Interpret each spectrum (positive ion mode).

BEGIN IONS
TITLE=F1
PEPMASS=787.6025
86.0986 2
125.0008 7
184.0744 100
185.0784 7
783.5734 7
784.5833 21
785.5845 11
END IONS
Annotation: Tentative composition C44H85NO8P+. The selected precursor is its M+1 isotope peak. Observed at 11.3 min.

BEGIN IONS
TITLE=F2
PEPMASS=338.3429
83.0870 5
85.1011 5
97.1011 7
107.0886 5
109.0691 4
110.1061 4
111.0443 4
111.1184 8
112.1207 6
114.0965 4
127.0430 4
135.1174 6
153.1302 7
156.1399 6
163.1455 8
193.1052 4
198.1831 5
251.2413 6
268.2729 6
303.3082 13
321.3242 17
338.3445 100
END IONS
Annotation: Tentative composition C22H44NO+. Observed at 11.1 min.

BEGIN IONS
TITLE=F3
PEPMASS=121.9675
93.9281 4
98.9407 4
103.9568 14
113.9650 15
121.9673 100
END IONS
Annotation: Likely inorganic or metal-containing ion. Observed at 11.1 min.

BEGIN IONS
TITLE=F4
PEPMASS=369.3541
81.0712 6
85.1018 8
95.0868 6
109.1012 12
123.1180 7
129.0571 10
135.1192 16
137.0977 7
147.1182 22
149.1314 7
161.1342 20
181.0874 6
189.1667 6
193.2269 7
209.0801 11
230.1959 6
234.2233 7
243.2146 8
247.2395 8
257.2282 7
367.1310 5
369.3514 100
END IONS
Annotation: Unknown. Observed at 11.3 min.

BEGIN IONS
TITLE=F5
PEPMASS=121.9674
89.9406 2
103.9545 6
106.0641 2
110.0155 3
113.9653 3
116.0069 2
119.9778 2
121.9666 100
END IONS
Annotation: Likely inorganic or metal-containing ion. Observed at 11.1 min.

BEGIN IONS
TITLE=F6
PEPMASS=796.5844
86.0988 6
87.0997 3
125.0020 7
144.0771 2
146.9821 4
163.0182 4
175.0156 2
184.0745 100 C5H15NO4P+
185.0130 3
185.0791 10
253.1064 2
287.1599 3
337.2743 2
404.2296 3
427.3288 2
461.3184 2
499.2513 3
502.3309 6 C26H49NO6P+
783.5721 2
794.5234 4
794.6206 2
796.5792 23
END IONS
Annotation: Likely formula C45H82NO8P ([M+H]+, ion C45H83NO8P+). Class: Glycerophospholipids. Observed at 11.3 min.

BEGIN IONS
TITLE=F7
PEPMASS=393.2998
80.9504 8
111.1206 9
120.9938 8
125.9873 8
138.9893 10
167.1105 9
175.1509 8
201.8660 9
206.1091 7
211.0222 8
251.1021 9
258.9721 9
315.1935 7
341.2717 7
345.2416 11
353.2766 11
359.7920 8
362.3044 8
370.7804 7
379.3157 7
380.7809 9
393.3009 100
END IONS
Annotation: Tentative composition C24H41O4+. A better scan would help confirm this. Observed at 11.3 min.

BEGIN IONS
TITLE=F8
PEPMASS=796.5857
124.9997 5
142.1696 3
146.9825 5
166.0640 4
181.0880 4
184.0747 100 C5H15NO4P+
185.0756 10
186.0784 5
271.7957 3
322.0882 3
363.9799 3
397.2128 3
443.2357 3
493.2478 3
521.3945 3
671.4131 3
690.9055 3
780.5645 7 C44H79NO8P+ (loss of CH4)
787.2288 4
792.5723 4
793.5775 3
796.5820 26 C45H83NO8P+ (precursor)
END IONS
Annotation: Likely formula C45H82NO8P ([M+H]+, ion C45H83NO8P+). Observed at 11.2 min.

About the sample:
Organism or sample type: Mus musculus
MS platform: maXis 4G
Run details: extract: methanol; material: peripheral blood plasma; setting: germ-free; dose: 10x dilution
Study: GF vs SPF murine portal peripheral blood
